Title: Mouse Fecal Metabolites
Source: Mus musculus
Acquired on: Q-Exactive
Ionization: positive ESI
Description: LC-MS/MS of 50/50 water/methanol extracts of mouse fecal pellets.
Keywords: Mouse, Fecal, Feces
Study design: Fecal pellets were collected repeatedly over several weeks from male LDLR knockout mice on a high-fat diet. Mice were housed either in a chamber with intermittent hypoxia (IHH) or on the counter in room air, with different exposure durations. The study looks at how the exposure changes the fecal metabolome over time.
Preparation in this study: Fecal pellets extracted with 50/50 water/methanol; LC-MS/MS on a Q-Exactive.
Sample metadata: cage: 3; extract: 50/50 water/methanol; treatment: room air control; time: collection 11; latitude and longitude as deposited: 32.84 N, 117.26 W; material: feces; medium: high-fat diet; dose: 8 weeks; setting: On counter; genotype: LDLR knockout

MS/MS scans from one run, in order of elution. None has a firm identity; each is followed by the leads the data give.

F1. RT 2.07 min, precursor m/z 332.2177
70.065 129 C4H8N+; 72.081 278 C4H10N+; 74.060 145 C3H8NO+; 84.044 64 C4H6NO+; 84.081 116 C5H10N+; 86.096 440 C5H12N+; 101.071 202 C4H9N2O+; 116.071 54 C5H10NO2+; 120.081 61 C8H10N+; 128.107 76 C7H14NO+; 129.102 98 C6H13N2O+; 130.086 61 C6H12NO2+; 136.062 89; 136.076 56 C8H10NO+ (C7H20N2O4 lost); 146.045 44 C5H8NO4+ (C10H22N2O lost); 157.134 60 C8H17N2O+ (C7H13NO4 lost); 173.129 999 C8H17N2O2+ (C7H13NO3 lost); 174.132 97; 187.144 391 C9H19N2O2+ (C6H11NO3 lost); 201.124 245 C9H17N2O3+ (C6H13NO2 lost); 215.139 100 C10H19N2O3+ (C5H11NO2 lost); 316.190 123
ID: Ion C15H30N3O5+, likely [M+H]+ of C15H29N3O5; structure open.
Ranked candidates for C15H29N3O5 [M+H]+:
  Thr-Val-Leu, CC(C)CC(NC(=O)C(NC(=O)C(N)C(C)O)C(C)C)C(=O)O: 0.20
  Thr-Val-Ile, CCC(C)C(NC(=O)C(NC(=O)C(N)C(C)O)C(C)C)C(=O)O: 0.14
  not listed: 0.66

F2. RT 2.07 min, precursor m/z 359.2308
70.065 335 C4H8N+; 72.081 702 C4H10N+; 84.044 94 C4H6NO+; 84.081 90 C5H10N+; 86.096 999 C5H12N+; 110.071 68 C5H8N3+; 116.071 77 C5H10NO2+; 118.086 146 C5H12NO2+; 120.081 51 C8H10N+; 129.102 83 C6H13N2O+; 131.118 71 C6H15N2O+; 132.102 150 C6H14NO2+; 182.129 78 C9H16N3O+ (C7H15NO4 lost); 183.113 123 C9H15N2O2+ (C7H16N2O3 lost); 196.145 79 C10H18N3O+ (C6H13NO4 lost); 197.129 79 C10H17N2O2+ (C6H14N2O3 lost); 217.134 58 C13H17N2O+ (C3H14N2O4 lost); 228.134 71 C10H18N3O3+ (C6H13NO2 lost); 229.118 104 C10H17N2O4+ (C6H14N2O lost); 231.170 106 C11H23N2O3+ (C5H8N2O2 lost); 242.150 94 C11H20N3O3+ (C5H11NO2 lost); 341.218 59 C16H29N4O4+ (H2O lost)
ID: Tentatively Ile-Gln-Val, CCC(C)C(N)C(=O)NC(CCC(N)=O)C(=O)NC(C(=O)O)C(C)C or a related isomer (C16H30N4O5, [M+H]+).
Ranked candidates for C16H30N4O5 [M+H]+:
  Ile-Gln-Val, CCC(C)C(N)C(=O)NC(CCC(N)=O)C(=O)NC(C(=O)O)C(C)C: 0.38
  Leu-Gln-Val, CC(C)CC(N)C(=O)NC(CCC(N)=O)C(=O)NC(C(=O)O)C(C)C: 0.11
  not listed: 0.51

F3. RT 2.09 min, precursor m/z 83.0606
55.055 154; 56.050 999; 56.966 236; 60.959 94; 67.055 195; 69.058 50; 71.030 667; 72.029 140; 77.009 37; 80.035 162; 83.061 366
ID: Composition C4H7N2+; not identified further. A better scan would help confirm this.

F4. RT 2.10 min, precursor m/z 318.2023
60.045 104 C2H6NO+; 70.065 92 C4H8N+; 72.081 258 C4H10N+; 81.070 158 C6H9+; 84.081 46 C5H10N+; 85.028 95 C4H5O2+; 86.096 353 C5H12N+; 87.055 151 C3H7N2O+; 107.085 137 C8H11+; 113.023 50 C5H5O3+; 114.091 86 C6H12NO+; 125.096 600 C8H13O+ (C6H15N3O4 lost); 132.102 54 C6H14NO2+ (C8H14N2O3 lost); 141.018 70 C6H5O4+ (C8H23N3O lost); 143.107 123 C8H15O2+ (C6H13N3O3 lost); 143.118 66 C7H15N2O+ (C7H13NO4 lost); 159.113 999 C7H15N2O2+ (C7H13NO3 lost); 160.116 87; 173.128 621 C8H17N2O2+ (C6H11NO3 lost); 174.132 67; 187.108 233 C8H15N2O3+ (C6H13NO2 lost); 201.124 142 C9H17N2O3+ (C5H11NO2 lost)
ID: Tentatively Ser-Val-Leu, CC(C)CC(NC(=O)C(NC(=O)C(N)CO)C(C)C)C(=O)O or a related isomer (C14H27N3O5, [M+H]+). Likely class: Carboxylic acids and derivatives.
Ranked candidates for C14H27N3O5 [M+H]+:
  Ser-Val-Ile, CCC(C)C(NC(=O)C(NC(=O)C(N)CO)C(C)C)C(=O)O: 0.20
  Ser-Val-Leu, CC(C)CC(NC(=O)C(NC(=O)C(N)CO)C(C)C)C(=O)O: 0.15
  Ser-Leu-Val, CC(C)CC(NC(=O)C(N)CO)C(=O)NC(C(=O)O)C(C)C: 0.07
  not listed: 0.58

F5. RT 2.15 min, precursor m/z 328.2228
70.065 999 C4H8N+; 71.069 48; 72.081 668 C4H10N+; 84.081 39; 86.096 614 C5H12N+; 116.071 109 C5H10NO2+; 120.081 141 C8H10N+; 129.102 32; 169.133 70 C9H17N2O+ (C7H13NO3 lost); 171.149 226 C9H19N2O+ (C7H11NO3 lost); 183.149 161 C10H19N2O+ (C6H11NO3 lost); 185.165 310 C10H21N2O+ (C6H9NO3 lost); 197.129 56 C10H17N2O2+ (C6H13NO2 lost); 199.144 106 C10H19N2O2+ (C6H11NO2 lost); 211.144 116 C11H19N2O2+ (C5H11NO2 lost); 213.160 111 C11H21N2O2+ (C5H9NO2 lost); 215.139 705 C10H19N2O3+ (C6H11NO lost); 216.142 90; 229.154 341 C11H21N2O3+ (C5H9NO lost); 230.158 47; 231.170 45 C11H23N2O3+ (C5H7NO lost); 328.222 136 C16H30N3O4+ (precursor)
ID: Tentatively CCC(C)C(NC(=O)C1CCCN1C(=O)C(N)C(C)C)C(=O)O or a related isomer (C16H29N3O4, [M+H]+).
Ranked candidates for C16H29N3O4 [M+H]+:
  Ile-Pro-Val, CCC(C)C(N)C(=O)N1CCCC1C(=O)NC(C(=O)O)C(C)C: 0.28
  Leu-Pro-Val, CC(C)CC(N)C(=O)N1CCCC1C(=O)NC(C(=O)O)C(C)C: 0.10
  CCC(C)C(NC(=O)C1CCCN1C(=O)C(N)C(C)C)C(=O)O: 0.03
  not listed: 0.59

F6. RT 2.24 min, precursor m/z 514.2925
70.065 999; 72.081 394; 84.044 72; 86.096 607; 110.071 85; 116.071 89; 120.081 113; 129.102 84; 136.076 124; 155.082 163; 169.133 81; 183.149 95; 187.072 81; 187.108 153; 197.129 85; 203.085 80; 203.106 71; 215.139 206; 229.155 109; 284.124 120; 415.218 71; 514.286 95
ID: By mass alone: 120.081 C8H10N+, 116.071 C5H10NO2+, 86.096 C5H12N+, 84.044 C4H6NO+, 72.081 C4H10N+, 70.065 C4H8N+. Possible markers: 86.096 (leucine or isoleucine immonium), 70.065 (proline immonium). No formula scored well. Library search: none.

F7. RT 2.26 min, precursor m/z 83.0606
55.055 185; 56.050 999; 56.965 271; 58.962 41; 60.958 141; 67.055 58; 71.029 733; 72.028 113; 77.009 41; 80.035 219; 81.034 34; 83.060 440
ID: Composition C4H7N2+; not identified further. A better scan would help confirm this.

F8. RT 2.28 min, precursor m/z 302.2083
70.065 259 C4H8N+; 72.081 465 C4H10N+; 74.060 75 C3H8NO+; 75.056 69 C2H7N2O+; 84.081 94 C5H10N+; 86.097 999 C5H12N+; 116.071 91 C5H10NO2+ (C9H18N2O2 lost); 120.081 76 C8H10N+ (C6H18N2O4 lost); 129.102 65 C6H13N2O+ (C8H15NO3 lost); 130.065 99 C9H8N+ (C5H20N2O4 lost); 132.081 146 C9H10N+ (C5H18N2O4 lost); 132.102 178 C6H14NO2+ (C8H14N2O2 lost); 142.123 72 C8H16NO+ (C6H12N2O3 lost); 143.118 875 C7H15N2O+ (C7H13NO3 lost); 144.081 180 C10H10N+ (C4H18N2O4 lost); 144.122 72; 159.092 543 C10H11N2+ (C4H17NO4 lost); 170.060 124; 171.113 215 C8H15N2O2+ (C6H13NO2 lost); 188.071 185; 205.097 126; 287.139 259
ID: Ion C14H28N3O4+, likely [M+H]+ of C14H27N3O4; structure open. A better scan would help confirm this.

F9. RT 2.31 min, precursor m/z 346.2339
70.065 105 C4H8N+; 72.081 73 C4H10N+; 74.060 92 C3H8NO+; 84.044 42 C4H6NO+; 84.081 40; 86.097 428 C5H12N+; 101.071 156 C4H9N2O+; 110.071 38; 120.081 45 C8H10N+; 132.102 32; 142.123 72 C8H16NO+; 143.118 60 C7H15N2O+; 187.144 999 C9H19N2O2+ (C7H13NO3 lost); 188.148 114; 215.139 226 C10H19N2O3+ (C6H13NO2 lost); 216.143 30; 301.179 35
ID: Tentatively Thr-Leu-Ile, CCC(C)C(NC(=O)C(CC(C)C)NC(=O)C(N)C(C)O)C(=O)O or a related isomer (C16H31N3O5, [M+H]+).
Ranked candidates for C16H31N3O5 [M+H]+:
  Thr-Ile-Ile, CCC(C)C(NC(=O)C(NC(=O)C(N)C(C)O)C(C)CC)C(=O)O: 0.13
  Thr-Ile-Leu, CCC(C)C(NC(=O)C(N)C(C)O)C(=O)NC(CC(C)C)C(=O)O: 0.07
  Thr-Leu-Ile, CCC(C)C(NC(=O)C(CC(C)C)NC(=O)C(N)C(C)O)C(=O)O: 0.05
  not listed: 0.75

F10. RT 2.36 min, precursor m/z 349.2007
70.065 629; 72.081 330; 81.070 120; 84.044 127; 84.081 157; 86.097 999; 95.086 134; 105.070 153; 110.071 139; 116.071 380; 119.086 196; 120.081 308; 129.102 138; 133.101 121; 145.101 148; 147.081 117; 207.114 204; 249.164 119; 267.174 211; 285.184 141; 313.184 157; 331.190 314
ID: Precursor loses H2O to 331.190, CH2O2 + H2O to 285.184. By mass alone: 145.101 C11H13+, 133.101 C10H13+, 120.081 C8H10N+, 119.086 C9H11+, 116.071 C5H10NO2+, 105.070 C8H9+, 95.086 C7H11+, 86.097 C5H12N+, 84.081 C5H10N+, 84.044 C4H6NO+, 81.070 C6H9+, 72.081 C4H10N+, 70.065 C4H8N+. Possible markers: 120.081 (phenylalanine immonium), 86.097 (leucine or isoleucine immonium), 84.081 (lysine or pipecolate immonium). No formula scored well. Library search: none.

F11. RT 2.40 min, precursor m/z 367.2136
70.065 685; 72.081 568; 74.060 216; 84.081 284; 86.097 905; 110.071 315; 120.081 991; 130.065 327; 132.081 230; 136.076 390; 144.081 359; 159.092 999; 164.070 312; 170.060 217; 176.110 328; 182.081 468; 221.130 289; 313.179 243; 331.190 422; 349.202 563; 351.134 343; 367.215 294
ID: By mass alone: 159.092 C10H11N2+, 144.081 C10H10N+, 136.076 C8H10NO+, 132.081 C9H10N+, 130.065 C9H8N+, 120.081 C8H10N+, 86.097 C5H12N+, 84.081 C5H10N+, 74.060 C3H8NO+, 72.081 C4H10N+, 70.065 C4H8N+. Possible markers: 159.092 (tryptophan immonium), 136.076 (tyrosine immonium), 130.065 (indole methylene). Tentative formulas, best first: C21H27N4O2+ 0.19. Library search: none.

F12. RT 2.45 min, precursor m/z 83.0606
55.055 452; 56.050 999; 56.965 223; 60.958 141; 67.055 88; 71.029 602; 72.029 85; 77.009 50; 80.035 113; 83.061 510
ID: Composition C4H7N2+; not identified further. A better scan would help confirm this.

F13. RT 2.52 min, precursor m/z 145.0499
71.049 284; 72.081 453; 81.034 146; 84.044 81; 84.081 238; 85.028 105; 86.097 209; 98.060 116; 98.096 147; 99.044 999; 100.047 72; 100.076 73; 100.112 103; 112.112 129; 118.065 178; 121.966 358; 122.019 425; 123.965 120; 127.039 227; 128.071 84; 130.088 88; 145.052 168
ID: Precursor loses H2O to 127.039, CH2O2 to 99.044, CH2O2 + H2O to 81.034, C2H2O3 to 71.049. By mass alone: 85.028 C4H5O2+, 84.044 C4H6NO+. No formula scored well. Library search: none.

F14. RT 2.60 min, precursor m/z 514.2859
70.065 797 C4H8N+; 72.081 367 C4H10N+; 84.045 107 C4H6NO+; 84.081 112 C5H10N+; 86.097 999 C5H12N+; 110.071 108; 116.071 134 C5H10NO2+; 120.081 133 C8H10N+; 126.022 751 C2H8NO3S+; 129.103 86; 136.076 139 C8H10NO+; 143.120 89; 187.108 213; 208.064 393 C7H14NO4S+; 211.148 154 C16H19+; 215.139 195; 229.155 184; 253.162 112 C15H25OS+; 317.226 105 C24H29+ (C2H15NO7S lost); 335.237 498 C24H31O+ (C2H13NO6S lost); 336.240 174; 460.252 158 C26H38NO4S+ (3 H2O lost)
ID: Ion C26H44NO7S+, likely [M+H]+ of C26H43NO7S; structure open. A better scan would help confirm this.
Ranked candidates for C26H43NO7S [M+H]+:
  7-oxo-taurodeoxycholate, CC(CCC(=O)NCCS(=O)(=O)O)C1CCC2C3C(=O)CC4CC(O)CCC4(C)C3CC(O)C12C: 0.13
  CC(CCC(=O)NCCS(=O)(=O)O)C1CCC2C3C(=O)C(O)C4CC(O)CCC4(C)C3CCC12C (in silico): 0.03
  not listed: 0.84

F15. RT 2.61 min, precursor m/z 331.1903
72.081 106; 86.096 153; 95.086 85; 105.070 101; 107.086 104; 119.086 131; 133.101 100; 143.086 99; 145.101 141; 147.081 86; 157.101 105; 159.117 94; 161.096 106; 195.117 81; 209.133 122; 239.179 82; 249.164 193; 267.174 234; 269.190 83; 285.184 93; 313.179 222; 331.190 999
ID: Precursor loses H2O to 313.179, CH2O2 to 285.184, CH2O2 + H2O to 267.174. By mass alone: 159.117 C12H15+, 157.101 C12H13+, 145.101 C11H13+, 143.086 C11H11+, 133.101 C10H13+, 119.086 C9H11+, 107.086 C8H11+, 105.070 C8H9+, 95.086 C7H11+, 86.096 C5H12N+, 72.081 C4H10N+. Possible markers: 86.096 (leucine or isoleucine immonium). No formula scored well. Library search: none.

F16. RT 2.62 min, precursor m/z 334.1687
70.065 305 C4H8N+; 81.070 205 C6H9+; 86.097 619 C5H12N+; 95.086 213 C7H11+; 105.070 189 C8H9+; 107.086 261 C8H11+; 109.101 250 C8H13+; 119.086 202 C9H11+; 120.081 545 C8H10N+; 121.101 197; 126.022 217 C2H8NO3S+; 126.092 210 C7H12NO+; 133.101 209 C10H13+; 143.118 256; 145.101 250 C11H13+ (C4H15NO5S lost); 147.117 206 C11H15+ (C4H13NO5S lost); 177.103 276; 191.109 181 C9H19O2S+ (C6H9NO3 lost); 231.138 368 C15H19O2+ (H9NO3S lost); 259.133 999; 260.136 206; 269.189 243
ID: Ion formula probably C15H28NO5S+. A better scan would help confirm this.

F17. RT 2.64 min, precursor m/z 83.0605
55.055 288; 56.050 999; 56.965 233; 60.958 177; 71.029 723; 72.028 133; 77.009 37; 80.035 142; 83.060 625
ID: Composition C4H7N2+; not identified further. A better scan would help confirm this.

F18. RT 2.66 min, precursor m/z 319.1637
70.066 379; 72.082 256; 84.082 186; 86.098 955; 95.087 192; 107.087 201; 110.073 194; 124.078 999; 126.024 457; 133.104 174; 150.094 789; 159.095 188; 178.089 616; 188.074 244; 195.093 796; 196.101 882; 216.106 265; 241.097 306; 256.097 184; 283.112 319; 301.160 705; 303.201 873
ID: By mass alone: 70.066 C4H8N+. Possible markers: 70.066 (proline immonium). No formula scored well. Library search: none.

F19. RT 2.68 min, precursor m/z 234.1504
81.071 155 C6H9+ (C8H11NO2 lost); 84.081 150 C5H10N+ (C9H10O2 lost); 86.096 217 C5H12N+ (C9H8O2 lost); 105.071 173; 107.086 175 C8H11+ (C6H9NO2 lost); 109.101 278 C8H13+ (C6H7NO2 lost); 119.086 151 C9H11+ (C5H9NO2 lost); 129.070 137 C10H9+ (C4H11NO2 lost); 133.101 303 C10H13+ (C4H7NO2 lost); 145.101 292 C11H13+ (C3H7NO2 lost); 148.078 216; 151.112 253 C10H15O+ (C4H5NO lost); 162.037 142; 175.076 999 C11H11O2+ (C3H9N lost); 176.110 227; 177.128 145 C12H17O+ (C2H3NO lost); 179.110 156; 189.091 254 C12H13O2+ (C2H7N lost); 192.141 256; 216.142 335; 217.162 145; 234.149 956 C14H20NO2+ (precursor)
ID: Composition C14H20NO2+; not identified further. A better scan would help confirm this.

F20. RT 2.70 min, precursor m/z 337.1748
124.076 100 C7H10NO+; 136.076 92 C8H10NO+; 164.071 999 C9H10NO2+ (C8H15NO3 lost); 165.074 111; 182.081 845 C9H12NO3+ (C8H13NO2 lost); 183.085 102
ID: Ion C17H25N2O5+, likely [M+H]+ of C17H24N2O5; structure open. A better scan would help confirm this.

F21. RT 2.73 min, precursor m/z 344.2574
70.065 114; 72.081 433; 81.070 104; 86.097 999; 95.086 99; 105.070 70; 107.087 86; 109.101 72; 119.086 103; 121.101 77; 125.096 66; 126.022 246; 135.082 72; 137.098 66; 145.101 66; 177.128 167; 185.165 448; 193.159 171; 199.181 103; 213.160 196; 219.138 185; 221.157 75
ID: By mass alone: 145.101 C11H13+, 119.086 C9H11+, 109.101 C8H13+, 105.070 C8H9+, 95.086 C7H11+, 86.097 C5H12N+, 81.070 C6H9+, 72.081 C4H10N+, 70.065 C4H8N+. Possible markers: 86.097 (leucine or isoleucine immonium). No formula scored well. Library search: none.

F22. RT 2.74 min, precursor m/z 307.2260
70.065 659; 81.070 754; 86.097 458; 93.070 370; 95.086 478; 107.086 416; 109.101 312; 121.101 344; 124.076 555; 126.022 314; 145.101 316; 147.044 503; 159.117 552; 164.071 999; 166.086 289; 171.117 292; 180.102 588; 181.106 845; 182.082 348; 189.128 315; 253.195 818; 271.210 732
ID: Precursor loses 3 H2O to 253.195. By mass alone: 159.117 C12H15+, 145.101 C11H13+, 109.101 C8H13+, 107.086 C8H11+, 95.086 C7H11+, 93.070 C7H9+, 86.097 C5H12N+, 81.070 C6H9+, 70.065 C4H8N+. Possible markers: 86.097 (leucine or isoleucine immonium), 70.065 (proline immonium). No formula scored well. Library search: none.
